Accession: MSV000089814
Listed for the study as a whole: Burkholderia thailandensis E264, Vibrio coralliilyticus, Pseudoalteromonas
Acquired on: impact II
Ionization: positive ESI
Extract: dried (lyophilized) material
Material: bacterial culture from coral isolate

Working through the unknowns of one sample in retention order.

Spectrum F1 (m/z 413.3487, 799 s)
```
• 70.0655:22 "C4H8N+"
• 86.0963:14 "C5H12N+"
• 100.0395:12 "C4H6NO2+"
• 102.0910:10 "C5H12NO+"
• 112.0869:15 "C5H10N3+"
• 116.0704:28 "C5H10NO2+"
• 158.0924:24 "C6H12N3O2+"
• 168.1016:15 "C9H14NO2+"
• 175.1188:19 "C6H15N4O2+"
• 413.3475:100 "C22H45N4O3+ precursor"
```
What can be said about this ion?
Likely C16:0 N-Acyl Arginine, CCCCCCCCCCCCCCCC(=O)NC(CCCN=C(N)N)C(=O)O or a close isomer (C22H44N4O3, [M+H]+).
Chance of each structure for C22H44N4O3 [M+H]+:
0.43 C16:0 N-Acyl Arginine, CCCCCCCCCCCCCCCC(=O)NC(CCCN=C(N)N)C(=O)O
0.05 CCCCCCCCCCCCCCCC(=O)N(CCCC(N)C(=O)O)C(=N)N
0.52 none of these

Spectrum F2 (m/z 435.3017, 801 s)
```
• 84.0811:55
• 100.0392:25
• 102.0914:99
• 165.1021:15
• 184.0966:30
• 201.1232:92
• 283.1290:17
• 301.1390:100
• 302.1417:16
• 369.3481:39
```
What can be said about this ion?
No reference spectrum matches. No confident formula. By mass alone: 102.0914 C5H12NO+, 100.0392 C4H6NO2+, 84.0811 C5H10N+. Commonly read as 84.0811 (lysine or pipecolate immonium), though other structures fit.

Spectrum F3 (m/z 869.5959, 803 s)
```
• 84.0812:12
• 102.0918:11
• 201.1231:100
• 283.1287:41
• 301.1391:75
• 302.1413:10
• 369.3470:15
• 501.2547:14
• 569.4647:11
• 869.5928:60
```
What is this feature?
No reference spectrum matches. No confident formula. By mass alone: 102.0918 C5H12NO+, 84.0812 C5H10N+.

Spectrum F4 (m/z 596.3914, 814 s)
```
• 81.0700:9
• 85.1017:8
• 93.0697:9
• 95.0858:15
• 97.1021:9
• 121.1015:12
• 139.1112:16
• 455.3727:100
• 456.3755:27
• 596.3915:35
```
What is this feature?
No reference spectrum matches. No confident formula. Mass differences fit C2H8NO4P to 455.3727. By mass alone: 121.1015 C9H13+, 95.0858 C7H11+, 93.0697 C7H9+, 85.1017 C6H13+, 81.0700 C6H9+.

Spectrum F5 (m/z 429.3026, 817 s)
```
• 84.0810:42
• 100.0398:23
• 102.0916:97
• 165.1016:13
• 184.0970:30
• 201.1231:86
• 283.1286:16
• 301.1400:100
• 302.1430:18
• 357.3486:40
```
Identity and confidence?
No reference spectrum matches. No confident formula. By mass alone: 102.0916 C5H12NO+, 100.0398 C4H6NO2+, 84.0810 C5H10N+. Commonly read as 84.0810 (lysine or pipecolate immonium), though other structures fit.

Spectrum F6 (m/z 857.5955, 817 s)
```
• 84.0812:11 "C5H10N+"
• 201.1233:100 "C9H17N2O3+"
• 202.1268:12
• 283.1295:43
• 301.1403:74
• 302.1438:11
• 357.3481:18 "C21H45N2O2+"
• 501.2572:14
• 557.4659:12
• 857.5947:63 "C43H81N6O11+ precursor"
```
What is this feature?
Ion C43H81N6O11+, likely [M+H]+ of C43H80N6O11; structure open.
Chance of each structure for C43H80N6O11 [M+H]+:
0.17 CCCCCCCCCCCCCCCC(=O)NCCCCCN(O)C(=O)CCC(=O)NCCCCCN(O)C(=O)CCC(=O)NCCCCCN(O)C(=O)CCC(=O)O (in silico)
0.83 none of these

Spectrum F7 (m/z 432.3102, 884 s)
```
• 91.0546:5 "C7H7+"
• 119.0489:11 "C8H7O+"
• 123.0438:17 "C7H7O2+"
• 136.0752:94 "C8H10NO+"
• 137.0786:9
• 147.0438:9 "C9H7O2+"
• 165.0544:41 "C9H9O3+"
• 182.0811:100 "C9H12NO3+"
• 183.0843:8
• 432.3092:13 "C26H42NO4+ precursor"
```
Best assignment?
Likely the lipid FA 17:1 amide of tyrosine (C26H41NO4, [M+H]+).

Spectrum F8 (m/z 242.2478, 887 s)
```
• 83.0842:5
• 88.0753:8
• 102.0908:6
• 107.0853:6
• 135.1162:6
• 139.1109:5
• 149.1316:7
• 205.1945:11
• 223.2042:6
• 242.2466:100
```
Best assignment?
Ion formula probably C15H32NO+.

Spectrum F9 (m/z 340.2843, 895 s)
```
• 81.0698:8 "C6H9+"
• 90.0548:100 "C3H8NO2+"
• 91.0582:7
• 93.0698:5 "C7H9+"
• 95.0858:12 "C7H11+"
• 251.2371:11 "C17H31O+ loss of C3H7NO2"
• 340.2826:20 "C20H38NO3+ precursor"
```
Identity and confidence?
A weak lead: FA 17:1 amide of alanine, C20H37NO3, [M+H]+.

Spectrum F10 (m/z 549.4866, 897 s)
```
• 79.0545:7 "C6H7+"
• 81.0697:14 "C6H9+"
• 83.0859:11 "C6H11+"
• 93.0695:7 "C7H9+"
• 95.0851:19 "C7H11+"
• 97.1017:7 "C7H13+"
• 109.1013:10 "C8H13+"
• 121.1010:12 "C9H13+"
• 547.4708:25
• 549.4868:100 "C35H65O4+ precursor"
```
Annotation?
Ion formula probably C35H65O4+.

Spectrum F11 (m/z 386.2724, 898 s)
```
• 95.0857:4
• 102.0546:5 "C4H8NO2+"
• 104.0528:52 "C4H10NS+"
• 120.0804:21 "C8H10N+"
• 133.0316:25 "C5H9O2S+"
• 150.0581:100 "C5H12NO2S+"
• 151.0610:5
• 166.0863:15 "C9H12NO2+"
• 338.2689:9 "C20H36NO3+ loss of CH4S"
• 386.2729:13 "C21H40NO3S+ precursor"
```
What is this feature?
Likely the lipid FA 16:1 amide of methionine (C21H39NO3S, [M+H]+).

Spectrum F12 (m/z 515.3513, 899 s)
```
• 102.0375:16 "C4H8NS+"
• 132.0474:14 "C5H10NOS+"
• 149.0743:47 "C5H13N2OS+"
• 237.2206:8 "C16H29O+"
• 261.1273:8
• 266.2471:11 "C17H32NO+"
• 308.2588:8 "C19H34NO2+"
• 385.2881:100 "C21H41N2O2S+"
• 386.2906:23
• 497.3409:23 "C27H49N2O4S+ loss of H2O"
```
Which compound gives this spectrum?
Ion C27H51N2O5S+, likely [M+H]+ of C27H50N2O5S; structure open. Class: Fatty Acyls.
Chance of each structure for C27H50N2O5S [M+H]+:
0.17 CCCCCCC=CCCCCCCCC(=O)SCCNC(=O)CCNC(=O)C(O)C(C)(C)CO (in silico)
0.83 none of these

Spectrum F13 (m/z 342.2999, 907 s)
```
• 81.0694:5 "C6H9+"
• 86.0962:88 "C5H12N+"
• 132.1016:100 "C6H14NO2+"
• 342.2989:12 "C20H40NO3+ precursor"
```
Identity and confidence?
Ion C20H40NO3+, likely [M+H]+ of C20H39NO3; structure open. Class: Carboxylic acids and derivatives.
Chance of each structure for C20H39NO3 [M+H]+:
0.20 Leu-C14:0, CCCCCCCCCCCCCC(=O)NC(CC(C)C)C(=O)O
0.80 none of these

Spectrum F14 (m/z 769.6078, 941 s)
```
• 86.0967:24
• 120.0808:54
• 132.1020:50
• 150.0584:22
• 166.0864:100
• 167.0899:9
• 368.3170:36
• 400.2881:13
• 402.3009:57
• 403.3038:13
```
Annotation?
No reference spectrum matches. No confident formula. By mass alone: 132.1020 C6H14NO2+, 120.0808 C8H10N+, 86.0967 C5H12N+. Commonly read as 120.0808 (phenylalanine immonium), 86.0967 (leucine or isoleucine immonium), though other structures fit.

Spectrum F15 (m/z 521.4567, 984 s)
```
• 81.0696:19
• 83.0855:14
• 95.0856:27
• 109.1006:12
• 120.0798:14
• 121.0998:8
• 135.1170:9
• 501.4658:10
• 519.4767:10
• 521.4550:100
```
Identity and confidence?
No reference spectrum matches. Tentative formulas, best first: C33H61O4+ (score 0.72, explains 73%). The first would be C33H60O4 as [M+H]+. If C33H61O4+: assigned ions: 135.1170 C10H15+, 109.1006 C8H13+, 95.0856 C7H11+, 83.0855 C6H11+, 81.0696 C6H9+.

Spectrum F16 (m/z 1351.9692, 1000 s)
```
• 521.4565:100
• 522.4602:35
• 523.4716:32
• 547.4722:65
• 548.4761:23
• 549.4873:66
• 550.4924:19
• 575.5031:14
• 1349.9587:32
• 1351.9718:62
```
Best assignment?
Ion formula probably C72H141N2O16P2+. Another ion of the same compound would help confirm this. Much of the strong signal is not assigned to this ion.

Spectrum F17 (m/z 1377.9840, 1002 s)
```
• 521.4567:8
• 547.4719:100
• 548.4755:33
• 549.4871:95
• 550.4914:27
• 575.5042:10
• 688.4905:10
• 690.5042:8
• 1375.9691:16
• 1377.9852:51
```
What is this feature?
Ion formula probably C72H144N2NaO16P2+. Another ion of the same compound would help confirm this. Much of the strong signal is not assigned to this ion.

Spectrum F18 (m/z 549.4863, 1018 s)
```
• 69.0696:8 "C5H9+"
• 81.0699:15 "C6H9+"
• 83.0854:13 "C6H11+"
• 95.0854:21 "C7H11+"
• 97.1012:10 "C7H13+"
• 109.1016:9 "C8H13+"
• 121.1006:11 "C9H13+"
• 135.1171:11 "C10H15+"
• 547.4700:32
• 549.4861:100 "C35H65O4+ precursor"
```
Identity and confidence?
Composition C35H65O4+; not identified further. Class: Glycerolipids.

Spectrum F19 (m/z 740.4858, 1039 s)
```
• 95.0854:11 "C7H11+"
• 165.1268:15 "C11H17O+"
• 191.1425:12 "C13H19O+"
• 261.2212:11 "C18H29O+"
• 289.2159:100 "C19H29O2+"
• 290.2194:17
• 345.2426:40 "C22H33O3+"
• 599.4666:47 "C38H63O5+"
• 600.4686:19
• 740.4835:85 "C40H71NO9P+ precursor"
```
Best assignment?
Ion formula probably C40H71NO9P+.

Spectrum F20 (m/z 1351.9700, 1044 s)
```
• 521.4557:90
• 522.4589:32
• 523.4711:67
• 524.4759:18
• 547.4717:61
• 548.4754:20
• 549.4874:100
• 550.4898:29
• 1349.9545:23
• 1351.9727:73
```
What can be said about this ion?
Ion formula probably C72H141N2O16P2+. Another ion of the same compound would help confirm this. Much of the strong signal is not assigned to this ion.

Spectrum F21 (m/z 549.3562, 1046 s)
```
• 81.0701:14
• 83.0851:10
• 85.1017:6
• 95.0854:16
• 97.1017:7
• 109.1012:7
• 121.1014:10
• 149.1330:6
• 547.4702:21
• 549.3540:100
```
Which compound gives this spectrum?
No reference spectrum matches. No confident formula. By mass alone: 149.1330 C11H17+, 121.1014 C9H13+, 109.1012 C8H13+, 97.1017 C7H13+, 95.0854 C7H11+, 85.1017 C6H13+, 83.0851 C6H11+, 81.0701 C6H9+.

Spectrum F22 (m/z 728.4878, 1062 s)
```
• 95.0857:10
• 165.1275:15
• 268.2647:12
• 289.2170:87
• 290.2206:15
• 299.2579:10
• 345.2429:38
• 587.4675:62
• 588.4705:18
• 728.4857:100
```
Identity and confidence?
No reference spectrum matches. No confident formula. Mass differences fit C2H8NO4P to 587.4675. By mass alone: 165.1275 C11H17O+, 95.0857 C7H11+.

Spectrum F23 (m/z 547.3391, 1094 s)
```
• 81.0698:3 "C6H9+"
• 95.0855:3 "C7H11+"
• 257.0771:2 "C13H14NaO4+"
• 547.3384:100 "C33H48NaO5+ precursor"
```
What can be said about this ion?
Ion formula probably C33H48NaO5+. Another ion of the same compound would help confirm this.

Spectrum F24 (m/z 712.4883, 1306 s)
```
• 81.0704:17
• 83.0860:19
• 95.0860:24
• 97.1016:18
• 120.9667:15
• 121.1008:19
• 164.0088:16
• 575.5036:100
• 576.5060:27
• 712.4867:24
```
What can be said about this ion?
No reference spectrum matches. No confident formula. By mass alone: 121.1008 C9H13+, 97.1016 C7H13+, 95.0860 C7H11+, 83.0860 C6H11+, 81.0704 C6H9+.

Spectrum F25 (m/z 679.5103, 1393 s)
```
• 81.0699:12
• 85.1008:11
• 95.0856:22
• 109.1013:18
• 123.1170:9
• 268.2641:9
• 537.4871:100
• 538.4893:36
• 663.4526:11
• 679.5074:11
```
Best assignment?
Composition C36H73NO8P+; not identified further. Class: Glycerophospholipids. What was isolated is the M+1 isotope of that ion.

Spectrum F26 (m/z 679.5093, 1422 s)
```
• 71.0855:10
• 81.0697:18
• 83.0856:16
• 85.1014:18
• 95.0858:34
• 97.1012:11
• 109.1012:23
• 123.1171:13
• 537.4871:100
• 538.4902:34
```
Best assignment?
Composition C36H73NO8P+; not identified further. Class: Glycerophospholipids. What was isolated is the M+1 isotope of that ion.

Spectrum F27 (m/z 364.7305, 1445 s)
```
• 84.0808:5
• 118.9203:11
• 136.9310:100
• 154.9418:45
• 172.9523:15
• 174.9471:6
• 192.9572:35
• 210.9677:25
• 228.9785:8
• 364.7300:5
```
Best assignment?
Likely inorganic or metal-containing ion.
